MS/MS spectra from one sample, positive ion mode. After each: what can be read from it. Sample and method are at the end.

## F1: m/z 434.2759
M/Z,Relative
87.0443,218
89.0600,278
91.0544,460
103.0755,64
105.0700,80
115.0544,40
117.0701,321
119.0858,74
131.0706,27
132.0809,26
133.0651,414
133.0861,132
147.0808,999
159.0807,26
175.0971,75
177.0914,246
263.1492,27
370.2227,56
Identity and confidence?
Ranked ion formulas (unconfirmed): C21H40NO8+ 0.79. Assuming C21H40NO8+: main product ions: 370.2227 C19H32NO6+, 177.0914 C11H13O2+, 175.0971 C8H15O4+, 147.0808 C10H11O+, 133.0651 C9H9O+, 119.0858 C9H11+, 117.0701 C9H9+, 115.0544 C9H7+, 105.0700 C8H9+, 103.0755 C5H11O2+, 91.0544 C7H7+, 89.0600 C4H9O2+, 87.0443 C4H7O2+. Retention time: 473 s.

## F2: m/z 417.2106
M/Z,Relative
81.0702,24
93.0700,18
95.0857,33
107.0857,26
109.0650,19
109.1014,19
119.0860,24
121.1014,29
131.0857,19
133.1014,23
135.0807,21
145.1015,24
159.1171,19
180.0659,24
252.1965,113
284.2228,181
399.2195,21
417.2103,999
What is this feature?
Ion formula probably C18H34NaO9+. This ion alone may not settle the call. Retention time: 474 s.

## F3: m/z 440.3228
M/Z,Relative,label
89.0599,36,
97.0650,108,C6H9O+
99.0806,25,
101.0599,39,
107.0857,21,
115.0756,928,C6H11O2+
117.0548,999,C5H9O3+
117.0912,91,C6H13O2+
131.0706,32,
133.0861,28,
155.1069,131,C9H15O2+
173.1178,95,C9H17O3+
175.0974,39,
175.1333,24,
183.1386,37,
211.1695,39,
231.1595,57,C12H23O4+
405.2840,32,
Annotation?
Likely formula C21H42O8 ([M+NH4]+, ion C21H46NO8+). Retention time: 485 s.

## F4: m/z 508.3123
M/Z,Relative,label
87.0443,207,C4H7O2+
89.0600,187,C4H9O2+
91.0544,102,C7H7+
93.0701,237,C7H9+
95.0856,96,C7H11+
107.0857,109,C8H11+
121.0651,999,C8H9O+
133.0861,106,
135.0806,266,C9H11O+
145.0647,98,C10H9O+
147.0805,141,C10H11O+
163.0755,357,C10H11O2+
165.0914,362,C10H13O2+
169.0055,351,
207.1019,272,C12H15O3+
209.1176,114,C12H17O3+
251.1277,105,C14H19O4+
369.0679,120,
Which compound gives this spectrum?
Likely formula C24H42O10 ([M+NH4]+, ion C24H46NO10+). Retention time: 486 s.

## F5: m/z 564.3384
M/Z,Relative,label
87.0443,999,C4H7O2+
89.0599,238,C4H9O2+
91.0543,700,C7H7+
131.0704,927,C6H11O3+
133.0861,134,
175.0967,207,C8H15O4+
Annotation?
Ion formula probably C25H51NNaO11+. This ion alone may not settle the call. Retention time: 504 s.

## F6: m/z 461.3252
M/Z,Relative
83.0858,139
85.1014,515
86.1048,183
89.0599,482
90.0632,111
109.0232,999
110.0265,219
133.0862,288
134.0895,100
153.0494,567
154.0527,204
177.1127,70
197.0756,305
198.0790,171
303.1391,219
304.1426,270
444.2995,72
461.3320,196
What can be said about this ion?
Small ions: 89.0599 C4H9O2+, 85.1014 C6H13+, 83.0858 C6H11+. Often a marker: 89.0599 (polyethylene glycol unit); isomers are possible. Retention time: 652 s.

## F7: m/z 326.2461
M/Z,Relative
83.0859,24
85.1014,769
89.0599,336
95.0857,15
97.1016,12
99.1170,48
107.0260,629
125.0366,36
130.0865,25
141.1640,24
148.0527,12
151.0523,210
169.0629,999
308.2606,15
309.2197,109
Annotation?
Neutral losses: NH3 to 309.2197. Ranked ion formulas (unconfirmed): C15H37NO4P+ 0.84. Assuming C15H37NO4P+: assigned ions: 309.2197 C15H34O4P+, 169.0629 C5H14O4P+, 151.0523 C5H12O3P+, 99.1170 C7H15+, 85.1014 C6H13+. Retention time: 659 s.

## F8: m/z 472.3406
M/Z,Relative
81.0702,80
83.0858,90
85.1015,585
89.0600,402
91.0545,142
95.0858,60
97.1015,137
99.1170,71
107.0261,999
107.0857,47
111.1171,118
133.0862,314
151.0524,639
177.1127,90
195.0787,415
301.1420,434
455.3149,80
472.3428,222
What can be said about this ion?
Small ions: 111.1171 C8H15+, 99.1170 C7H15+, 97.1015 C7H13+, 95.0858 C7H11+, 91.0545 C7H7+, 89.0600 C4H9O2+, 85.1015 C6H13+, 83.0858 C6H11+, 81.0702 C6H9+. Often a marker: 89.0600 (polyethylene glycol unit); isomers are possible. Retention time: 660 s.

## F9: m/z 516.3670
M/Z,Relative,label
83.0858,57,C6H11+
85.1014,445,C6H13+
87.0443,78,C4H7O2+
89.0599,585,C4H9O2+
91.0544,121,C7H7+
97.1014,88,C7H13+
99.1170,74,C7H15+
107.0260,999,
117.0913,47,C6H13O2+
133.0862,381,
151.0524,728,C5H12O3P+
155.1798,46,C11H23+
177.1127,122,C8H17O4+
195.0787,388,C7H16O4P+
239.1052,64,C9H20O5P+
345.1683,281,C13H30O8P+ loss of C11H25N
499.3423,49,
516.3679,282,C24H55NO8P+ (precursor)
Identity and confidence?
Ion formula probably C24H55NO8P+. This ion alone may not settle the call. Retention time: 660 s.

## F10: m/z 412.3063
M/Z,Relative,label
81.0702,32,
85.1014,212,C6H13+
87.0444,22,
93.0701,31,
95.0857,42,C7H11+
105.0701,32,
107.0857,24,
109.1015,33,
117.0549,999,C5H9O3+
121.0651,82,C8H9O+
121.1014,40,C9H13+
133.0651,77,C9H9O+
135.0808,51,C9H11O+
149.0965,120,C10H13O+
165.0913,34,
177.0914,122,C11H13O2+
255.1233,346,C13H19O5+ loss of C10H23N
380.2643,38,
Annotation?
Ion formula probably C23H42NO5+. Retention time: 669 s.

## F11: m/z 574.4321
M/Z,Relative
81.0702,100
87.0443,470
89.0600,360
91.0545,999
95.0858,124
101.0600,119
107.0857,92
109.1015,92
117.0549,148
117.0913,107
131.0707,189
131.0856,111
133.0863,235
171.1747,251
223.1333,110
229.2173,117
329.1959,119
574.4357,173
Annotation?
Ranked ion formulas (unconfirmed): C31H60NO8+ 0.88. Assuming C31H60NO8+: assigned ions: 329.1959 C17H29O6+, 229.2173 C14H29O2+, 223.1333 C13H19O3+, 171.1747 C11H23O+, 131.0856 C10H11+, 131.0707 C6H11O3+, 117.0913 C6H13O2+, 117.0549 C5H9O3+, 109.1015 C8H13+, 107.0857 C8H11+, 101.0600 C5H9O2+, 95.0858 C7H11+, 91.0545 C7H7+, 87.0443 C4H7O2+, 81.0702 C6H9+. Retention time: 671 s.

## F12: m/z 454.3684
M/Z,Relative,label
81.0703,942,C6H9+
83.0495,804,C5H7O+
93.0702,740,C7H9+
95.0857,938,C7H11+
105.0701,763,C8H9+
107.0857,999,C8H11+
109.1014,915,C8H13+
119.0859,946,C9H11+
121.1013,752,C9H13+
131.0858,382,C10H11+
133.1015,647,
135.1169,437,C10H15+
145.1015,716,C11H13+
147.1170,677,C11H15+
149.0963,487,C10H13O+
157.1013,415,C12H13+
159.1174,629,C12H15+
185.1327,378,C14H17+
What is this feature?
Likely formula C30H44O2 ([M+NH4]+, ion C30H48NO2+). Retention time: 727 s.

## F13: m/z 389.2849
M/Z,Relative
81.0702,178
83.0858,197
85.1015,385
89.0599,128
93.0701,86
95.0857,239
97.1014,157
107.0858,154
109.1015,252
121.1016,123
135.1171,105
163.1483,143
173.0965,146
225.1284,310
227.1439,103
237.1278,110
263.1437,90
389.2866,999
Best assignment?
Small ions: 163.1483 C12H19+, 135.1171 C10H15+, 121.1016 C9H13+, 109.1015 C8H13+, 107.0858 C8H11+, 97.1014 C7H13+, 95.0857 C7H11+, 93.0701 C7H9+, 89.0599 C4H9O2+, 85.1015 C6H13+, 83.0858 C6H11+, 81.0702 C6H9+. Often a marker: 89.0599 (polyethylene glycol unit); isomers are possible. Retention time: 737 s.

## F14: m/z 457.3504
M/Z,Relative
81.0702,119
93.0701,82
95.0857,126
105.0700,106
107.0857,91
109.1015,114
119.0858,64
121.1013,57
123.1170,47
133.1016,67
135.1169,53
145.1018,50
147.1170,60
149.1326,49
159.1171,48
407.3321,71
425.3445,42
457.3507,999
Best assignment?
Small ions: 159.1171 C12H15+, 149.1326 C11H17+, 147.1170 C11H15+, 145.1018 C11H13+, 135.1169 C10H15+, 123.1170 C9H15+, 121.1013 C9H13+, 119.0858 C9H11+, 109.1015 C8H13+, 107.0857 C8H11+, 105.0700 C8H9+, 95.0857 C7H11+, 93.0701 C7H9+, 81.0702 C6H9+. Ranked ion formulas (unconfirmed): C30H49OS+ 0.10. Retention time: 754 s.

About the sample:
Source given for the study: environmental samples
Instrument: Q Exactive
Study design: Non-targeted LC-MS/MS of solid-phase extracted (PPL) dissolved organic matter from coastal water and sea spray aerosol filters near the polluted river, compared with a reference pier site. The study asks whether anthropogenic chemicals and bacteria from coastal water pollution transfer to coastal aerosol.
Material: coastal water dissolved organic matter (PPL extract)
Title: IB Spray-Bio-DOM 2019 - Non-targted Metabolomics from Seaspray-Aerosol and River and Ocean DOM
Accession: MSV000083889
